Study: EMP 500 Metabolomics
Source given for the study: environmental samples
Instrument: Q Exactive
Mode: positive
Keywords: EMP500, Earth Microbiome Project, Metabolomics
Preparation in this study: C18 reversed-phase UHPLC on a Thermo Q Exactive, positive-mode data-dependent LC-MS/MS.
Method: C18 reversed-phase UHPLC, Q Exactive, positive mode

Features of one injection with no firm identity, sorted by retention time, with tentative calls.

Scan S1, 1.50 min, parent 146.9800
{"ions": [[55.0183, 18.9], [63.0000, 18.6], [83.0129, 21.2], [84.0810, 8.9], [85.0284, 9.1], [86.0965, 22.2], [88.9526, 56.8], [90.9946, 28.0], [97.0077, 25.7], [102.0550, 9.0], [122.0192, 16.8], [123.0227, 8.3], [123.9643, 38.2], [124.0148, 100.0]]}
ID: No formula scored well. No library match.

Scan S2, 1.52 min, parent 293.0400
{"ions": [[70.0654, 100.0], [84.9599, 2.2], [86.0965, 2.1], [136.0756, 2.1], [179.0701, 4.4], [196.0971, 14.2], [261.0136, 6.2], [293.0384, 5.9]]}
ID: Fragments with one fitting formula: 70.0654 C4H8N+. Often a marker: 70.0654 (proline immonium); isomers are possible. Ranked ion formulas (unconfirmed): C13H13N2O2S2+ 0.12. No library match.

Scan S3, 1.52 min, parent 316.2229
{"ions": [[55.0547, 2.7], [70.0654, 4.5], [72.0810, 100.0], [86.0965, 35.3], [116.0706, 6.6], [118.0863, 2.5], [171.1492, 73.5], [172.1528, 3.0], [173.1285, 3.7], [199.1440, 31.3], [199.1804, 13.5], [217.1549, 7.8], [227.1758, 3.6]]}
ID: [M+H]+ of C15H29N3O4; probably CC(C)C(N)C(=O)NC(C(=O)NC(C(=O)O)C(C)C)C(C)C or a near isomer. Likely class: Polypeptides. (p = 0.71).
Chance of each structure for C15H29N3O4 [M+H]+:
- 0.71 CC(C)C(N)C(=O)NC(C(=O)NC(C(=O)O)C(C)C)C(C)C
- 0.29 something else
Assigned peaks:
- 70.0654 C4H8N+
- 72.0810 C4H10N+
- 86.0965 C5H12N+
- 116.0706 C5H10NO2+
- 171.1492 C9H19N2O+
- 199.1440 C10H19N2O2+
- 199.1804 C11H23N2O+
- 217.1549 C10H21N2O3+ (C5H9NO lost)

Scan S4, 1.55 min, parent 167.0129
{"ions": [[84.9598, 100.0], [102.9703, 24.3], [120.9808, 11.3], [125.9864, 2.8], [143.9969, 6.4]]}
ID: Reads as inorganic or metal-containing ion. (p = 0.80)

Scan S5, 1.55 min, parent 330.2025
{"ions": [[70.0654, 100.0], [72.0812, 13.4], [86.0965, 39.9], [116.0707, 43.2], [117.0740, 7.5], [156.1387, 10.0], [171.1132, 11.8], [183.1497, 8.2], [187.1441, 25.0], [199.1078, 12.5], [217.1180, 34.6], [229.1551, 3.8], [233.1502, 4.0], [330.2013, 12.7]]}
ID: Likely formula C15H27N3O5 ([M+H]+, ion C15H28N3O5+). Likely class: Carboxylic acids and derivatives. (p = 0.96).
Chance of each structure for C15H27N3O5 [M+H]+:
- 0.18 Thr-Ile-Pro, CCC(C)C(NC(=O)C(N)C(C)O)C(=O)N1CCCC1C(=O)O
- 0.04 Thr-Pro-Ile, CCC(C)C(NC(=O)C1CCCN1C(=O)C(N)C(C)O)C(=O)O
- 0.78 something else
Assigned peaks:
- 70.0654 C4H8N+
- 72.0812 C4H10N+
- 86.0965 C5H12N+
- 116.0707 C5H10NO2+
- 156.1387 C9H18NO+
- 171.1132 C8H15N2O2+
- 183.1497 C10H19N2O+
- 187.1441 C9H19N2O2+
- 199.1078 C9H15N2O3+
- 217.1180 C9H17N2O4+
- 233.1502 C10H21N2O4+ (C5H7NO lost)
- 330.2013 precursor

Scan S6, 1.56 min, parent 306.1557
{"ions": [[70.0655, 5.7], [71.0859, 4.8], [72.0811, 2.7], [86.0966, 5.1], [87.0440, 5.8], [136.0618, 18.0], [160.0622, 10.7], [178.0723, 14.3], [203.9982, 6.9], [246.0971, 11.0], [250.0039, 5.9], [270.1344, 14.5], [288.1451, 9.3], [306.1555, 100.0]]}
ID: Ion formula probably C14H20N5O3+. (p = 0.59).
Assigned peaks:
- 70.0655 C4H8N+
- 71.0859 C5H11+
- 72.0811 C4H10N+
- 86.0966 C5H12N+
- 87.0440 C4H7O2+
- 136.0618 C5H6N5+
- 160.0622 C7H6N5+
- 178.0723 C7H8N5O+
- 270.1344 C14H16N5O+ (2 H2O lost)
- 288.1451 C14H18N5O2+ (H2O lost)
- 306.1555 precursor

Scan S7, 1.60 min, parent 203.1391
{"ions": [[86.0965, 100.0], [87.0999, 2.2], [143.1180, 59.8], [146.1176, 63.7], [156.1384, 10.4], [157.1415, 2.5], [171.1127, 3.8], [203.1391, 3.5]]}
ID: [M+H]+ of C9H18N2O3; a weak lead is methyl (2S)-2-[(2-aminoacetyl)amino]-4-methylpentanoate, COC(=O)C(CC(C)C)NC(=O)CN or something close to it. Likely class: Carboxylic acids and derivatives. (p = 0.66).
Chance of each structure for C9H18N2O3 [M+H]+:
- 0.66 methyl (2S)-2-[(2-aminoacetyl)amino]-4-methylpentanoate, COC(=O)C(CC(C)C)NC(=O)CN
- 0.03 methyl (2S,3S)-2-[(2-aminoacetyl)amino]-3-methylpentanoate, CCC(C)C(NC(=O)CN)C(=O)OC
- 0.31 something else
Assigned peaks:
- 86.0965 C5H12N+
- 143.1180 C7H15N2O+ (C2H4O2 lost)
- 146.1176 C7H16NO2+ (C2H3NO lost)
- 203.1391 precursor

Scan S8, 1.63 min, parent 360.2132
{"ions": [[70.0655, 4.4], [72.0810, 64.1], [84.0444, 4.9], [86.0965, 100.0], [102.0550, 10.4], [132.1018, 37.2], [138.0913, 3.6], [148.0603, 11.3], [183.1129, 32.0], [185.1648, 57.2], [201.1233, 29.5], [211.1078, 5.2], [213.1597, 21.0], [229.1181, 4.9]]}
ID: [M+H]+ of C16H29N3O6; a weak lead is Ile-Val-Glu, CCC(C)C(N)C(=O)NC(C(=O)NC(CCC(=O)O)C(=O)O)C(C)C or something close to it. Likely class: Polypeptides. (p = 0.52).
Chance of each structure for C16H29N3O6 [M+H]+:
- 0.28 Ile-Val-Glu, CCC(C)C(N)C(=O)NC(C(=O)NC(CCC(=O)O)C(=O)O)C(C)C
- 0.06 Leu-Val-Glu, CC(C)CC(N)C(=O)NC(C(=O)NC(CCC(=O)O)C(=O)O)C(C)C
- 0.04 Val-Ile-Glu, CCC(C)C(NC(=O)C(N)C(C)C)C(=O)NC(CCC(=O)O)C(=O)O
- 0.62 something else
Assigned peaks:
- 70.0655 C4H8N+
- 72.0810 C4H10N+
- 84.0444 C4H6NO+
- 86.0965 C5H12N+
- 102.0550 C4H8NO2+
- 132.1018 C6H14NO2+
- 148.0603 C5H10NO4+
- 183.1129 C9H15N2O2+
- 185.1648 C10H21N2O+
- 201.1233 C9H17N2O3+
- 211.1078 C10H15N2O3+
- 213.1597 C11H21N2O2+
- 229.1181 C10H17N2O4+

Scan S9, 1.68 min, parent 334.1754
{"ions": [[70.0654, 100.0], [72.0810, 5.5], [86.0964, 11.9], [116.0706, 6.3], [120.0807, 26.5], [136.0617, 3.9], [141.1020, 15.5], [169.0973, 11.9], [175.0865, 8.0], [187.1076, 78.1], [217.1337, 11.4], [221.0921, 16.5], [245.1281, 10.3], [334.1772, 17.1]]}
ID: [M+H]+ of C17H23N3O4; probably Phe-Pro-Ala, CC(NC(=O)C1CCCN1C(=O)C(N)Cc1ccccc1)C(=O)O or a near isomer. Likely class: Polypeptides. (p = 0.74).
Chance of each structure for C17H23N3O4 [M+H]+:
- 0.74 Phe-Pro-Ala, CC(NC(=O)C1CCCN1C(=O)C(N)Cc1ccccc1)C(=O)O
- 0.26 something else
Assigned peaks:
- 70.0654 C4H8N+
- 72.0810 C4H10N+
- 86.0964 C5H12N+
- 116.0706 C5H10NO2+
- 120.0807 C8H10N+
- 141.1020 C7H13N2O+
- 169.0973 C8H13N2O2+
- 175.0865 C10H11N2O+
- 187.1076 C8H15N2O3+
- 217.1337 C13H17N2O+
- 221.0921 C11H13N2O3+
- 245.1281 C14H17N2O2+ (C3H7NO2 lost)
- 334.1772 precursor

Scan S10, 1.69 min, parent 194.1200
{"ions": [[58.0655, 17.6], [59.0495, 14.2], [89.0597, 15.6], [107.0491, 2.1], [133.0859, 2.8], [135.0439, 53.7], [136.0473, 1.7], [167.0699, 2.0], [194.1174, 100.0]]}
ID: Likely formula C11H15NO2 ([M+H]+, ion C11H16NO2+). (p = 0.82).
Chance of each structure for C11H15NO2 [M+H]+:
- 0.20 Butyl 4-aminobenzoate, CCCCOC(=O)c1ccc(N)cc1
- 0.04 pentyl pyridine-4-carboxylate, CCCCCOC(=O)c1ccncc1
- 0.76 something else
Assigned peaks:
- 58.0655 C3H8N+
- 59.0495 C3H7O+
- 135.0439 C8H7O2+ (C3H9N lost)
- 194.1174 precursor

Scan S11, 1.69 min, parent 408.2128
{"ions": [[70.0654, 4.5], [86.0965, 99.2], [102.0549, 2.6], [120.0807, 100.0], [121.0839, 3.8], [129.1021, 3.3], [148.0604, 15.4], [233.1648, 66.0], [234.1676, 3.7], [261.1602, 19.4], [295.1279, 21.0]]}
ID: Likely formula C20H29N3O6 ([M+H]+, ion C20H30N3O6+). Likely class: Polypeptides. (p = 1.00).
Chance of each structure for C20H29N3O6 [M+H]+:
- 0.28 Leu-Phe-Glu, CC(C)CC(N)C(=O)NC(Cc1ccccc1)C(=O)NC(CCC(=O)O)C(=O)O
- 0.17 Ile-Phe-Glu, CCC(C)C(N)C(=O)NC(Cc1ccccc1)C(=O)NC(CCC(=O)O)C(=O)O
- 0.55 something else
Assigned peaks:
- 70.0654 C4H8N+
- 86.0965 C5H12N+
- 120.0807 C8H10N+
- 148.0604 C5H10NO4+
- 233.1648 C14H21N2O+
- 261.1602 C15H21N2O2+
- 295.1279 C14H19N2O5+

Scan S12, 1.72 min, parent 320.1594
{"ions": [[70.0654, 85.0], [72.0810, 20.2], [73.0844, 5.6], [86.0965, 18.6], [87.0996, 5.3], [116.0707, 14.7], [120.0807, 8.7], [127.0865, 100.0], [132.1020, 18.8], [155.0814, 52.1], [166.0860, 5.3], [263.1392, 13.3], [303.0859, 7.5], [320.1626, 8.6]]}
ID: [M+H]+ of C16H21N3O4; a weak lead is Gly-Phe-Pro, NCC(=O)NC(Cc1ccccc1)C(=O)N1CCCC1C(=O)O or something close to it. (p = 0.51).
Chance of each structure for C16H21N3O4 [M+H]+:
- 0.34 Gly-Phe-Pro, NCC(=O)NC(Cc1ccccc1)C(=O)N1CCCC1C(=O)O
- 0.15 Gly-Pro-Phe, NCC(=O)N1CCCC1C(=O)NC(Cc1ccccc1)C(=O)O
- 0.51 something else
Assigned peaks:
- 70.0654 C4H8N+
- 72.0810 C4H10N+
- 86.0965 C5H12N+
- 116.0707 C5H10NO2+
- 120.0807 C8H10N+
- 127.0865 C6H11N2O+
- 132.1020 C6H14NO2+
- 155.0814 C7H11N2O2+
- 166.0860 C9H12NO2+
- 263.1392 C14H19N2O3+ (C2H3NO lost)
- 320.1626 precursor

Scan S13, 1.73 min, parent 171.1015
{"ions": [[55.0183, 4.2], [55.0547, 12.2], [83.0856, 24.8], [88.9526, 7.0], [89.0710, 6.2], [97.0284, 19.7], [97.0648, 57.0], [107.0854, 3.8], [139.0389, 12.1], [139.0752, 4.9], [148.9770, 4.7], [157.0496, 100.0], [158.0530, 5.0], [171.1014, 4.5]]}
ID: Ion formula probably C9H15O3+. (p = 0.82).
Assigned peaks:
- 55.0183 C3H3O+
- 55.0547 C4H7+
- 83.0856 C6H11+ (C3H4O3 lost)
- 97.0284 C5H5O2+ (C4H10O lost)
- 97.0648 C6H9O+ (C3H6O2 lost)
- 139.0752 C8H11O2+ (CH4O lost)
- 171.1014 precursor

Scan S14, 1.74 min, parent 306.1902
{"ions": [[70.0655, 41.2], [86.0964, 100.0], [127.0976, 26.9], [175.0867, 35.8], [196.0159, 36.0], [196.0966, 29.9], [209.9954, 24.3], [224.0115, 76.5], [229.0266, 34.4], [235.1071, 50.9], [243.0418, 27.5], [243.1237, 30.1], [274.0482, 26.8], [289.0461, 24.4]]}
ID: Ion formula probably C14H28NO6+. A better scan would help confirm this. Some main peaks are unassigned, so the spectrum may be mixed.

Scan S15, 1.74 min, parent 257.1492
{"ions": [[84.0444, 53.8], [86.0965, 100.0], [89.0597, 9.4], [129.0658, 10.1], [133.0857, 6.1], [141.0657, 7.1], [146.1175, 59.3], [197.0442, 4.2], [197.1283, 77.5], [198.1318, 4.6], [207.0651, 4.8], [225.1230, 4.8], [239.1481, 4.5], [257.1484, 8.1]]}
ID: Likely formula C12H20N2O4 ([M+H]+, ion C12H21N2O4+). Likely class: Carboxylic acids and derivatives. (p = 0.71).
Chance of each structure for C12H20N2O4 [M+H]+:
- 0.18 Pyroglutamylleucine methyl ester, COC(=O)C(CC(C)C)NC(=O)C1CCC(=O)N1
- 0.82 something else
Assigned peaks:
- 84.0444 C4H6NO+
- 86.0965 C5H12N+
- 89.0597 C4H9O2+
- 129.0658 C5H9N2O2+
- 133.0857 C6H13O3+
- 141.0657 C6H9N2O2+
- 146.1175 C7H16NO2+
- 197.1283 C10H17N2O2+ (C2H4O2 lost)
- 225.1230 C11H17N2O3+ (CH4O lost)
- 257.1484 precursor

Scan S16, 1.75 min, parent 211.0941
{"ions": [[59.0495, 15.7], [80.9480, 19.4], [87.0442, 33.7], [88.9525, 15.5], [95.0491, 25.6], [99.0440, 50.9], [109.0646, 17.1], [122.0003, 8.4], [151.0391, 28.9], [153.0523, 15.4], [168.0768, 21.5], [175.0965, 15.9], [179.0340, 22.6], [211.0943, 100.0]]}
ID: Likely formula C9H16O4 ([M+Na]+, ion C9H16NaO4+). A better scan would help confirm this. (p = 0.71).
Assigned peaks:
- 59.0495 C3H7O+
- 87.0442 C4H7O2+
- 95.0491 C6H7O+
- 99.0440 C5H7O2+
- 109.0646 C7H9O+
- 153.0523 C6H10NaO3+ (C3H6O lost)
- 175.0965 C8H15O4+ (CHNa lost)
- 211.0943 precursor

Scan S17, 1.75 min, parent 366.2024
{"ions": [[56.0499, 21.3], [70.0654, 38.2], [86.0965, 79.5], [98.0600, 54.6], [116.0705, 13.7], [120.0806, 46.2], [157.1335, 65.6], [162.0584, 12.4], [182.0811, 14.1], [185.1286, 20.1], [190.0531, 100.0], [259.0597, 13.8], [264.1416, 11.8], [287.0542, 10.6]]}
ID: Likely formula C18H27N3O5 ([M+H]+, ion C18H28N3O5+). A better scan would help confirm this. (p = 0.79).
Assigned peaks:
- 56.0499 C3H6N+
- 70.0654 C4H8N+
- 86.0965 C5H12N+
- 98.0600 C5H8NO+
- 116.0705 C5H10NO2+
- 120.0806 C8H10N+
- 157.1335 C8H17N2O+
- 182.0811 C9H12NO3+
- 185.1286 C9H17N2O2+

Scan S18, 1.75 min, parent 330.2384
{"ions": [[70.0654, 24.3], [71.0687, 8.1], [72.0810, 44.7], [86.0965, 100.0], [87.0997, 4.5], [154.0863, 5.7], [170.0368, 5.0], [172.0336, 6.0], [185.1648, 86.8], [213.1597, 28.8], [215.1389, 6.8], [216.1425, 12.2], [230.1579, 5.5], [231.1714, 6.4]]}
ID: Likely formula C16H31N3O4 ([M+H]+, ion C16H32N3O4+). (p = 0.97).
Chance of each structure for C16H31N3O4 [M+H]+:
- 0.11 Leu-Val-Val, CC(C)CC(N)C(=O)NC(C(=O)NC(C(=O)O)C(C)C)C(C)C
- 0.05 Ile-Val-Val, CCC(C)C(N)C(=O)NC(C(=O)NC(C(=O)O)C(C)C)C(C)C
- 0.05 Val-Ile-Val, CCC(C)C(NC(=O)C(N)C(C)C)C(=O)NC(C(=O)O)C(C)C
- 0.03 Val-Leu-Val, CC(C)CC(NC(=O)C(N)C(C)C)C(=O)NC(C(=O)O)C(C)C
- 0.76 something else
Assigned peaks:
- 70.0654 C4H8N+
- 72.0810 C4H10N+
- 86.0965 C5H12N+
- 154.0863 C8H12NO2+
- 185.1648 C10H21N2O+
- 213.1597 C11H21N2O2+
- 215.1389 C10H19N2O3+
- 231.1714 C11H23N2O3+ (C5H9NO lost)

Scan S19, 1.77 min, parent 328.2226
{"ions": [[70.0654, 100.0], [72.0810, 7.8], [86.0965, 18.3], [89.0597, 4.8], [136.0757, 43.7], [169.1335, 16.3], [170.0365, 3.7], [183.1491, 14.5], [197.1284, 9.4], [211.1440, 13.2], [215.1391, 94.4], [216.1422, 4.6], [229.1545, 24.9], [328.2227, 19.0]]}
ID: [M+H]+ of C16H29N3O4; a weak lead is Ile-Pro-Val, CCC(C)C(N)C(=O)N1CCCC1C(=O)NC(C(=O)O)C(C)C or something close to it. (p = 0.52).
Assigned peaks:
- 70.0654 C4H8N+
- 72.0810 C4H10N+
- 86.0965 C5H12N+
- 136.0757 C8H10NO+
- 169.1335 C9H17N2O+
- 183.1491 C10H19N2O+
- 197.1284 C10H17N2O2+
- 211.1440 C11H19N2O2+
- 215.1391 C10H19N2O3+
- 229.1545 C11H21N2O3+ (C5H9NO lost)
- 328.2227 precursor

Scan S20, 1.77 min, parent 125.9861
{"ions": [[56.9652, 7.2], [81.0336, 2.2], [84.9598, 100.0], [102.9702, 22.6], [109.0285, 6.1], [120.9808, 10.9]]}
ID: Probably not a sample metabolite as such: calcium adduct ion, CaC3H4NO2+. (p = 0.65)

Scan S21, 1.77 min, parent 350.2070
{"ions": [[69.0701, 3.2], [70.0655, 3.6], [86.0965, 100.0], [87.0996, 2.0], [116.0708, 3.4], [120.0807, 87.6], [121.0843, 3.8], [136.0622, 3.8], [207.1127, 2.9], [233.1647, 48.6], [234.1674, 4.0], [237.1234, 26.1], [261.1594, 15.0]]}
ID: [M+H]+ of C18H27N3O4; a weak lead is Phe-Ile-Ala, CCC(C)C(NC(=O)C(N)Cc1ccccc1)C(=O)NC(C)C(=O)O or something close to it. Likely class: Polypeptides. (p = 0.52).
Chance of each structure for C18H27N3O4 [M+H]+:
- 0.06 Phe-Ile-Ala, CCC(C)C(NC(=O)C(N)Cc1ccccc1)C(=O)NC(C)C(=O)O
- 0.06 Leu-Phe-Ala, CC(C)CC(N)C(=O)NC(Cc1ccccc1)C(=O)NC(C)C(=O)O
- 0.04 Ile-Phe-Ala, CCC(C)C(N)C(=O)NC(Cc1ccccc1)C(=O)NC(C)C(=O)O
- 0.03 Phe-Ala-Ile, CCC(C)C(NC(=O)C(C)NC(=O)C(N)Cc1ccccc1)C(=O)O
- 0.81 something else
Assigned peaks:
- 86.0965 C5H12N+
- 120.0807 C8H10N+
- 233.1647 C14H21N2O+
- 237.1234 C12H17N2O3+
- 261.1594 C15H21N2O2+ (C3H7NO2 lost)

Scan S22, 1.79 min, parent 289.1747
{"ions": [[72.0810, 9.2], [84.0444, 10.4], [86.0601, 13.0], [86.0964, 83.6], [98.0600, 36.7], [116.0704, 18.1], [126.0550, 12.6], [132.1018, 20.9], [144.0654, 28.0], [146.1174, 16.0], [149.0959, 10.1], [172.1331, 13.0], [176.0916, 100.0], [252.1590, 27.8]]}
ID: Likely formula C13H24N2O5 ([M+H]+, ion C13H25N2O5+). A better scan would help confirm this. (p = 0.81).
Assigned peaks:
- 72.0810 C4H10N+
- 84.0444 C4H6NO+
- 86.0601 C4H8NO+
- 86.0964 C5H12N+
- 98.0600 C5H8NO+
- 116.0704 C5H10NO2+
- 126.0550 C6H8NO2+
- 132.1018 C6H14NO2+
- 144.0654 C6H10NO3+
- 146.1174 C7H16NO2+
- 149.0959 C10H13O+
- 172.1331 C9H18NO2+
- 176.0916 C7H14NO4+

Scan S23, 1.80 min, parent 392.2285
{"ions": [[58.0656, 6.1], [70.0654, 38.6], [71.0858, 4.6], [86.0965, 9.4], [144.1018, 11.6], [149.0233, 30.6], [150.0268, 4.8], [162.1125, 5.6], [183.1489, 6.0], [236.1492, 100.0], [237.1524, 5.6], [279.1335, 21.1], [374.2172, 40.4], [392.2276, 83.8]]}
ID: Likely formula C19H29N5O4 ([M+H]+, ion C19H30N5O4+). A better scan would help confirm this. (p = 0.82).
Assigned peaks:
- 58.0656 C3H8N+
- 70.0654 C4H8N+
- 71.0858 C5H11+
- 86.0965 C5H12N+
- 144.1018 C7H14NO2+
- 149.0233 C8H5O3+
- 162.1125 C7H16NO3+
- 183.1489 C10H19N2O+
- 279.1335 C14H19N2O4+
- 374.2172 C19H28N5O3+ (H2O lost)
- 392.2276 precursor

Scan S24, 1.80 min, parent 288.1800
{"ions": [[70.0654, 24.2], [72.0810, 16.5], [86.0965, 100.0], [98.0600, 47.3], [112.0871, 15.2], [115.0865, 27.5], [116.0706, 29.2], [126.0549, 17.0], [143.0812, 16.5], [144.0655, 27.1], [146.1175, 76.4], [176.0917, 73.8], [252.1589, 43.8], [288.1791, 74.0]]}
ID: Likely formula C14H25NO5 ([M+H]+, ion C14H26NO5+). Likely class: Carboxylic acids and derivatives. (p = 0.72).
Assigned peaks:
- 70.0654 C4H8N+
- 72.0810 C4H10N+
- 86.0965 C5H12N+
- 98.0600 C5H8NO+
- 116.0706 C5H10NO2+
- 126.0549 C6H8NO2+
- 144.0655 C6H10NO3+
- 146.1175 C7H16NO2+
- 176.0917 C7H14NO4+
- 252.1589 C14H22NO3+ (2 H2O lost)
- 288.1791 precursor

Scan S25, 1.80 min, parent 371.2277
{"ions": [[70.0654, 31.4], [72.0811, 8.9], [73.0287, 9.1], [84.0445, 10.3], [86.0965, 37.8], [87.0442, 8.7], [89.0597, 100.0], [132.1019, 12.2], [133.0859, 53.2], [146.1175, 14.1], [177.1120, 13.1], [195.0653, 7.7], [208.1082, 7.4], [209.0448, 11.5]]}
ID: Ranked ion formulas (unconfirmed): C17H31N4O5+ 0.78. Top candidate: [M+H]+ of C17H30N4O5. Under C17H31N4O5+: fragments: 208.1082 C10H14N3O2+, 195.0653 C10H11O4+, 146.1175 C7H16NO2+, 132.1019 C6H14NO2+, 87.0442 C4H7O2+, 86.0965 C5H12N+, 84.0445 C4H6NO+, 73.0287 C3H5O2+, 72.0811 C4H10N+, 70.0654 C4H8N+. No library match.

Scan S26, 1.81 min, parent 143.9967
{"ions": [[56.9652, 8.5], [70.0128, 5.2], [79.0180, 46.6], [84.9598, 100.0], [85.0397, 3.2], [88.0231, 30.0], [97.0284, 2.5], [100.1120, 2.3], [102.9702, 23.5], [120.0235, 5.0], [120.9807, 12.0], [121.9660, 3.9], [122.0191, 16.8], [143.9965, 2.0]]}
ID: Reads as inorganic or metal-containing ion. A better scan would help confirm this. (p = 0.78)

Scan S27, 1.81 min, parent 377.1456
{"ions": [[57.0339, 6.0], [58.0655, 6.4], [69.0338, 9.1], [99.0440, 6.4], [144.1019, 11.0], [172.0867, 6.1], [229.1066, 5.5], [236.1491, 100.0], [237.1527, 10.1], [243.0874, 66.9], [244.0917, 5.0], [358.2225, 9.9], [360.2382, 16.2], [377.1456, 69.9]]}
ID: Ion formula C17H21N4O6+; adduct and structure open.

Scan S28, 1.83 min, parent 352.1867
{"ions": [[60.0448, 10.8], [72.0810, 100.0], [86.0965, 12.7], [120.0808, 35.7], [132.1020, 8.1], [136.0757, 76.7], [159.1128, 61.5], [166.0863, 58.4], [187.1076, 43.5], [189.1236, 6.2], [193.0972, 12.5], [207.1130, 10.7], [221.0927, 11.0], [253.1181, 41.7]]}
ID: Likely formula C17H25N3O5 ([M+H]+, ion C17H26N3O5+). A better scan would help confirm this. (p = 0.84).
Chance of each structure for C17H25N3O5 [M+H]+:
- 0.09 Gly-Tyr-Ile, CCC(C)C(NC(=O)C(Cc1ccc(O)cc1)NC(=O)CN)C(=O)O
- 0.08 Gly-Tyr-Leu, CC(C)CC(NC(=O)C(Cc1ccc(O)cc1)NC(=O)CN)C(=O)O
- 0.83 something else
Assigned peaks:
- 60.0448 C2H6NO+
- 72.0810 C4H10N+
- 86.0965 C5H12N+
- 120.0808 C8H10N+
- 132.1020 C6H14NO2+
- 136.0757 C8H10NO+
- 159.1128 C7H15N2O2+
- 166.0863 C9H12NO2+
- 187.1076 C8H15N2O3+
- 189.1236 C8H17N2O3+
- 193.0972 C10H13N2O2+
- 207.1130 C11H15N2O2+
- 221.0927 C11H13N2O3+
- 253.1181 C12H17N2O4+ (C5H9NO lost)

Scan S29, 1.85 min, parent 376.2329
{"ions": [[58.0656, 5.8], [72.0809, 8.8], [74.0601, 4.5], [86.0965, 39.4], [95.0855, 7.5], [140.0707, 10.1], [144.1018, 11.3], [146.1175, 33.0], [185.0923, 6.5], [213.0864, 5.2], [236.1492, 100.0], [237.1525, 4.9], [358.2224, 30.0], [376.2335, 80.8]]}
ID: Ion formula probably C18H34NO7+. A better scan would help confirm this. (p = 0.84).
Assigned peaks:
- 58.0656 C3H8N+
- 72.0809 C4H10N+
- 74.0601 C3H8NO+
- 86.0965 C5H12N+
- 95.0855 C7H11+
- 140.0707 C7H10NO2+
- 144.1018 C7H14NO2+
- 146.1175 C7H16NO2+
- 236.1492 C10H22NO5+
- 358.2224 C18H32NO6+ (H2O lost)
- 376.2335 precursor
